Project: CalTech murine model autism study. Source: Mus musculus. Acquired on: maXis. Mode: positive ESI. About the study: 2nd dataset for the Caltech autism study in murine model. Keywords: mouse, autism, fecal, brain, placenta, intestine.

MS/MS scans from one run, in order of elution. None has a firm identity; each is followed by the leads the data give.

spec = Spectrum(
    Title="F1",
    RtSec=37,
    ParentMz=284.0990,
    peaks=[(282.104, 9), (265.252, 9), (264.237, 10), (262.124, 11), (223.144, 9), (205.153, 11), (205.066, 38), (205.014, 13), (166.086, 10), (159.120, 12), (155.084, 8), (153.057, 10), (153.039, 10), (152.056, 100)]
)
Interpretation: Likely formula C10H13N5O5 ([M+H]+, ion C10H14N5O5+). A better scan would help confirm this. Confidence 0.78.
Peak assignments: 153.039 = C5H5N4O2+ | 152.056 = C5H6N5O+

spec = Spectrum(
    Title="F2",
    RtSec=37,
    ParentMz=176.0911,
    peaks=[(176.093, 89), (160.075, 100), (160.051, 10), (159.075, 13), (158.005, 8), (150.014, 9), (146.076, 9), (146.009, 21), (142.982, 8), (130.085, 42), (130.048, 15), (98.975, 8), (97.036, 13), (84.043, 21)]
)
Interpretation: Ion formula C7H14NO4+; adduct and structure open. A better scan would help confirm this.

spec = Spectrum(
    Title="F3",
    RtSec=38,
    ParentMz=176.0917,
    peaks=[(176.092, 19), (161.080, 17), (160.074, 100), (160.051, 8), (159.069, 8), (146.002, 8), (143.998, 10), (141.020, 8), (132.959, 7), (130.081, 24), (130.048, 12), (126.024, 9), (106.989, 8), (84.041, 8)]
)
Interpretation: Ion formula C7H14NO4+; adduct and structure open. A better scan would help confirm this.

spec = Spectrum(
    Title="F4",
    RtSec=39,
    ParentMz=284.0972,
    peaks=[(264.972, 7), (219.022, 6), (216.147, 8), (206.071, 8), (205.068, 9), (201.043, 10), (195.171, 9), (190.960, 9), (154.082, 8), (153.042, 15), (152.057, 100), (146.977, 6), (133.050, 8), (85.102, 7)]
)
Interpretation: Likely formula C10H13N5O5 ([M+H]+, ion C10H14N5O5+). A better scan would help confirm this. Confidence 0.93.
Chance of each structure for C10H13N5O5 [M+H]+: Guanosine, Nc1nc2c(ncn2C2OC(CO)C(O)C2O)c(=O)[nH]1, p=0.14 | O=c1[nH]c(NC2OCC(O)C(O)C2O)nc2nc[nH]c12, p=0.06 | Crotonoside, Nc1nc(O)nc2c1ncn2C1OC(CO)C(O)C1O, p=0.05 | something else, p=0.75

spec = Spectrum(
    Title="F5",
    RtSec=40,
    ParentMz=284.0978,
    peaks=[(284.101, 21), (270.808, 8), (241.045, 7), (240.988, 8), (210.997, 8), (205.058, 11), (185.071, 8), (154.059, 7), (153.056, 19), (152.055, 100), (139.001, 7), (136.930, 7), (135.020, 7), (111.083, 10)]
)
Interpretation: Likely formula C10H13N5O5 ([M+H]+, ion C10H14N5O5+). A better scan would help confirm this. Confidence 0.89.
Chance of each structure for C10H13N5O5 [M+H]+: Guanosine, Nc1nc2c(ncn2C2OC(CO)C(O)C2O)c(=O)[nH]1, p=0.09 | Nc1[nH]c(=O)nc2c1ncn2C1(O)C(O)COC1CO, p=0.03 | something else, p=0.88

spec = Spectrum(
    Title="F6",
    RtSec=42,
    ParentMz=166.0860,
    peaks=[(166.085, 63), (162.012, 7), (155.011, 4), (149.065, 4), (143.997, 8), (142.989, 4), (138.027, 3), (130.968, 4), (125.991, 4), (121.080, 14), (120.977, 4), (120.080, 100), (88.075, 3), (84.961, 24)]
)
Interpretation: Likely formula C9H11NO2 ([M+H]+, ion C9H12NO2+). A better scan would help confirm this. Confidence 0.87.
Peak assignments: 166.085 = C9H12NO2+ precursor | 120.080 = C8H10N+ (loss of CH2O2)
Chance of each structure: Cinnamic acid, O=C(O)C=Cc1ccccc1 as [M+NH4]+, p=0.17 | Phenylalanine, NC(Cc1ccccc1)C(=O)O as [M+H]+, p=0.10 | something else, p=0.73

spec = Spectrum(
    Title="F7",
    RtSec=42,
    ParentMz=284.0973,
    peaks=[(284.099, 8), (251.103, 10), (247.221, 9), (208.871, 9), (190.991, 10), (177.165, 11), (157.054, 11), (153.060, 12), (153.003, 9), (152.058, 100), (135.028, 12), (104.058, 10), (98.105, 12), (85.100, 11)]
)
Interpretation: Ion formula probably C10H14N5O5+. Confidence 0.67.
Peak assignments: 284.099 = C10H14N5O5+ precursor | 153.003 = C4HN4O3+

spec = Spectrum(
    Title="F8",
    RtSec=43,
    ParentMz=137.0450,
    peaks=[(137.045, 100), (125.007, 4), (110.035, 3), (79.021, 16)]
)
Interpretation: Ion formula probably C5H5N4O+.

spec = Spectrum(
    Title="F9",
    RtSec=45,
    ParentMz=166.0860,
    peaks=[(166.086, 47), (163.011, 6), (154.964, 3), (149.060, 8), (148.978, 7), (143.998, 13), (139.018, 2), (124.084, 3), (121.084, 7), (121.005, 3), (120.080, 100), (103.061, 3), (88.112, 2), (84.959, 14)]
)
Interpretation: Likely formula C9H11NO2 ([M+H]+, ion C9H12NO2+). A better scan would help confirm this. Confidence 0.87.
Peak assignments: 166.086 = C9H12NO2+ precursor | 149.060 = C9H9O2+ (loss of NH3) | 120.080 = C8H10N+ (loss of CH2O2)
Chance of each structure: Cinnamic acid, O=C(O)C=Cc1ccccc1 as [M+NH4]+, p=0.17 | Phenylalanine, NC(Cc1ccccc1)C(=O)O as [M+H]+, p=0.10 | something else, p=0.73

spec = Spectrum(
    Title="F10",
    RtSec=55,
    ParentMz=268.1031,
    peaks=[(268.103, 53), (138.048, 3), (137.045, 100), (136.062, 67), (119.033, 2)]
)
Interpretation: [M+H]+ of C10H13N5O4, probably Adenosine, Nc1ncnc2c1ncn2C1OC(CO)C(O)C1O. Confidence 0.80.
Peak assignments: 268.103 = C10H14N5O4+ precursor | 137.045 = C5H5N4O+ | 136.062 = C5H6N5+ protonated adenine
Chance of each structure for C10H13N5O4 [M+H]+: Adenosine, Nc1ncnc2c1ncn2C1OC(CO)C(O)C1O, p=0.80 | something else, p=0.20

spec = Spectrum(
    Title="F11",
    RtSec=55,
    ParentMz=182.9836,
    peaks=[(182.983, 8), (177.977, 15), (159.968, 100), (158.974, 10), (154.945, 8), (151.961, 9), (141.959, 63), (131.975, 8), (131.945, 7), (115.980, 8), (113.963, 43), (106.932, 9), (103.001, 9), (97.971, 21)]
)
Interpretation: Reads as inorganic or metal-containing ion. Confidence 0.80.

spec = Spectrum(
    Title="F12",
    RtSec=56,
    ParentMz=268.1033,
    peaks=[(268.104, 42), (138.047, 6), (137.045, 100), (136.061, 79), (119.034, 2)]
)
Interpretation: [M+H]+ of C10H13N5O4, probably Adenosine, Nc1ncnc2c1ncn2C1OC(CO)C(O)C1O. Class: Purine nucleosides. Confidence 0.80.
Peak assignments: 268.104 = C10H14N5O4+ precursor | 137.045 = C5H5N4O+ | 136.061 = C5H6N5+ protonated adenine
Chance of each structure for C10H13N5O4 [M+H]+: Adenosine, Nc1ncnc2c1ncn2C1OC(CO)C(O)C1O, p=0.80 | something else, p=0.20

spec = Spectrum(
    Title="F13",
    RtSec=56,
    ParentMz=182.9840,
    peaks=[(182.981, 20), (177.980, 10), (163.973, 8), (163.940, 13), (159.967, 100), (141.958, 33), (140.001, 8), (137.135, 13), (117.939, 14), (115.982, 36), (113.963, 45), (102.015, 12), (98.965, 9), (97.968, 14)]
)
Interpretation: Reads as inorganic or metal-containing ion. Confidence 0.80.

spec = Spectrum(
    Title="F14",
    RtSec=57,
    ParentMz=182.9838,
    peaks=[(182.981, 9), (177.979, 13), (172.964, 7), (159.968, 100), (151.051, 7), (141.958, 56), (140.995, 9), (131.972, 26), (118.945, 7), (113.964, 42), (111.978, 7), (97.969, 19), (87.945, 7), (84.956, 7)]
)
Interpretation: Reads as inorganic or metal-containing ion. Confidence 0.80.

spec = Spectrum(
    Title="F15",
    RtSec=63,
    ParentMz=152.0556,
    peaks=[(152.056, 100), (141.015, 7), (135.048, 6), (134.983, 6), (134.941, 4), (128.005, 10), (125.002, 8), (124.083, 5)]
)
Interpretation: Ion formula probably C5H6N5O+. A better scan would help confirm this.

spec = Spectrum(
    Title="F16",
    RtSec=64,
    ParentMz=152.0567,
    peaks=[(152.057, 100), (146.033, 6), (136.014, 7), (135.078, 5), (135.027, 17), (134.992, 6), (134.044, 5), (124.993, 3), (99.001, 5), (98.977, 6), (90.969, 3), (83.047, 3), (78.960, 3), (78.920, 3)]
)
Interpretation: Ion formula C5H6N5O+; adduct and structure open. A better scan would help confirm this.

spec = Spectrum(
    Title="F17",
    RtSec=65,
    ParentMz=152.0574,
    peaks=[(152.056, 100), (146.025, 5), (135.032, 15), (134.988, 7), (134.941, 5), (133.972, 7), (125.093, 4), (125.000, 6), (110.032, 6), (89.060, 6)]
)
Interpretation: Ion formula C5H6N5O+; adduct and structure open. A better scan would help confirm this.

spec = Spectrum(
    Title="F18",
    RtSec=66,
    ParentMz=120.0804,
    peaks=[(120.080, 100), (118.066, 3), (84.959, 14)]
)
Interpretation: Ion formula C8H10N+; adduct and structure open. A better scan would help confirm this.

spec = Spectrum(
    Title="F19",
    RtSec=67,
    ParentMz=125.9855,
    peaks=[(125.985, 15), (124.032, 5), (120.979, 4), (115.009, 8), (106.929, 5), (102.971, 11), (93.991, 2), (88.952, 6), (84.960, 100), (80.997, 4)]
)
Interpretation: Likely calcium adduct ion: CaC3H4NO2+. Confidence 0.65.

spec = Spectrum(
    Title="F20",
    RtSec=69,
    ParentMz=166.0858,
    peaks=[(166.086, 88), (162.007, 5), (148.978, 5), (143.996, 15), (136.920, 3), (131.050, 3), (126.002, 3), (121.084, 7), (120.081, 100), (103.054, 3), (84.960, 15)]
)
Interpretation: Phenylalanine, NC(Cc1ccccc1)C(=O)O; C9H11NO2, [M+H]+. No standard was run. Class: Carboxylic acids and derivatives. A better scan would help confirm this. Confidence 0.92.
Peak assignments: 166.086 = C9H12NO2+ precursor | 120.081 = C8H10N+ phenylalanine immonium
Chance of each structure for C9H11NO2 [M+H]+: Phenylalanine, NC(Cc1ccccc1)C(=O)O, p=0.92 | something else, p=0.08

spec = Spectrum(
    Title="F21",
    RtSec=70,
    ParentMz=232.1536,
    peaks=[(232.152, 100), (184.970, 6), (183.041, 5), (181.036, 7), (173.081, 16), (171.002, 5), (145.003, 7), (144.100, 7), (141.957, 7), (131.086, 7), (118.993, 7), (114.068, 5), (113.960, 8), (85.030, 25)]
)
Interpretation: Ion formula probably C11H22NO4+.

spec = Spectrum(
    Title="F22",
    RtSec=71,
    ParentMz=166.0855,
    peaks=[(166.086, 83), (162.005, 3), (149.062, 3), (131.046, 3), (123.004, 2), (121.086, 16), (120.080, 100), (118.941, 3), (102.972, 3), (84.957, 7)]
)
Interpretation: [M+H]+ of C9H11NO2, probably Phenylalanine, NC(Cc1ccccc1)C(=O)O. A better scan would help confirm this. Confidence 0.81.
Peak assignments: 166.086 = C9H12NO2+ precursor | 120.080 = C8H10N+ phenylalanine immonium
Chance of each structure for C9H11NO2 [M+H]+: Phenylalanine, NC(Cc1ccccc1)C(=O)O, p=0.81 | something else, p=0.19

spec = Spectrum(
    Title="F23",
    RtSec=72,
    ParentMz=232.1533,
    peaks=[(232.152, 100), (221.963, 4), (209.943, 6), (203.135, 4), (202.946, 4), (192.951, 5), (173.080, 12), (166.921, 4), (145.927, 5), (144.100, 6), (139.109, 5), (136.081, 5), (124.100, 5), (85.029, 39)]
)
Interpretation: Ion formula C11H22NO4+; adduct and structure open.

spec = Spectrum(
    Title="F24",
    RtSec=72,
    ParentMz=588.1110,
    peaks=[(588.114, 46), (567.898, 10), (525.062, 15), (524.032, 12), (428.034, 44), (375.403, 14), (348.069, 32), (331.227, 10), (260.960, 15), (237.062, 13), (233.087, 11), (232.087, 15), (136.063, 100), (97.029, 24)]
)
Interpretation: Likely formula C17H27N5O14P2 ([M+H]+, ion C17H28N5O14P2+). Class: Purine nucleotides. Confidence 0.79.
Peak assignments: 588.114 = C17H28N5O14P2+ precursor | 97.029 = C5H5O2+
Chance of each structure for C17H27N5O14P2 [M+H]+: Nc1ncnc2c1ncn2C1OC(COP(=O)(O)OP(=O)(O)OC2CC(CO)C(O)C(O)C2O)C(O)C1O, p=0.14 | CCOC1OC(COP(=O)(O)OP(=O)(O)OCC2OC(n3cnc4c(N)ncnc43)C(O)C2O)C(O)C1O, p=0.08 | CCC1OC(OP(=O)(O)OP(=O)(O)OCC2OC(n3cnc4c(N)ncnc43)C(O)C2O)C(O)C(O)C1O (in silico), p=0.05 | CC1OC(COP(=O)(O)OP(=O)(O)OCC2OC(n3cnc4c(N)ncnc43)C(O)C2O)C(O)C(O)C1O (in silico), p=0.04 | something else, p=0.69

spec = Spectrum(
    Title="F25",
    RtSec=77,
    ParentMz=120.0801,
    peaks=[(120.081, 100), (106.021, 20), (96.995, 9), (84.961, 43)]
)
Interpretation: Ion formula probably C8H10N+.

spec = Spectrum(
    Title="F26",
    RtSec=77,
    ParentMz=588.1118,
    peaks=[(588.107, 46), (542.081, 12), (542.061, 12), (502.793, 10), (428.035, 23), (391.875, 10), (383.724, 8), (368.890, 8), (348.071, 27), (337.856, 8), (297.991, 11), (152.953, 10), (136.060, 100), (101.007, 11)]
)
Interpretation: Likely formula C17H27N5O14P2 ([M+H]+, ion C17H28N5O14P2+). Class: Purine nucleotides. Confidence 0.80.
Chance of each structure for C17H27N5O14P2 [M+H]+: CCOC1OC(COP(=O)(O)OP(=O)(O)OCC2OC(n3cnc4c(N)ncnc43)C(O)C2O)C(O)C1O, p=0.21 | Nc1ncnc2c1ncn2C1OC(COP(=O)(O)CP(=O)(O)OC2OC(CO)C(O)C(O)C2O)C(O)C1O, p=0.20 | Nc1ncnc2c1ncn2C1OC(COP(=O)(O)OP(=O)(O)OC2CC(CO)C(O)C(O)C2O)C(O)C1O, p=0.17 | something else, p=0.42

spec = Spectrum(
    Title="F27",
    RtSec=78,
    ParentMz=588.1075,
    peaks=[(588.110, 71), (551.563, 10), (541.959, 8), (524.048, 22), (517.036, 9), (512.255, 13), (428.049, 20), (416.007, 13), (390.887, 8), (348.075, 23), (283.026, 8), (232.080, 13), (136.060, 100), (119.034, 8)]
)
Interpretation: Ion formula probably C17H28N5O14P2+. Class: Purine nucleotides. Confidence 0.64.
Peak assignments: 588.110 = C17H28N5O14P2+ precursor | 524.048 = C16H20N3O13P2+ (loss of CH8N2O) | 517.036 = C13H19N4O14P2+ (loss of C4H9N)
Chance of each structure for C17H27N5O14P2 [M+H]+: Nc1ncnc2c1ncn2C1OC(COP(=O)(O)CP(=O)(O)OC2OC(CO)C(O)C(O)C2O)C(O)C1O, p=0.31 | CCOC1OC(COP(=O)(O)OP(=O)(O)OCC2OC(n3cnc4c(N)ncnc43)C(O)C2O)C(O)C1O, p=0.18 | Nc1ncnc2c1ncn2C1OC(COP(=O)(O)OP(=O)(O)OC2CC(CO)C(O)C(O)C2O)C(O)C1O, p=0.10 | something else, p=0.41

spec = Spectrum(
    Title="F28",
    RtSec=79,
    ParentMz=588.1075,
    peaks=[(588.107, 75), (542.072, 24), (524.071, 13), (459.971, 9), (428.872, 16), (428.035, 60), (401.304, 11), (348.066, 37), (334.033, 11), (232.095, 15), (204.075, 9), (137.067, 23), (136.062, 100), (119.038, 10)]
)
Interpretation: Ion formula probably C17H28N5O14P2+. Confidence 0.61.
Chance of each structure for C17H27N5O14P2 [M+H]+: Nc1ncnc2c1ncn2C1OC(COP(=O)(O)CP(=O)(O)OC2OC(CO)C(O)C(O)C2O)C(O)C1O, p=0.31 | Nc1ncnc2c1ncn2C1OC(COP(=O)(O)OP(=O)(O)OC2CC(CO)C(O)C(O)C2O)C(O)C1O, p=0.14 | CCOC1OC(COP(=O)(O)OP(=O)(O)OCC2OC(n3cnc4c(N)ncnc43)C(O)C2O)C(O)C1O, p=0.13 | something else, p=0.42

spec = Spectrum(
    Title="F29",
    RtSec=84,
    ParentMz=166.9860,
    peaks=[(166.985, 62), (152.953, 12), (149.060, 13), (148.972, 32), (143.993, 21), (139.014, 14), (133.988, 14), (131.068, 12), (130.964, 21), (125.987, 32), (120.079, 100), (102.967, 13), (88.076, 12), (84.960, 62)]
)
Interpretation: Reads as inorganic or metal-containing ion. Confidence 0.80.
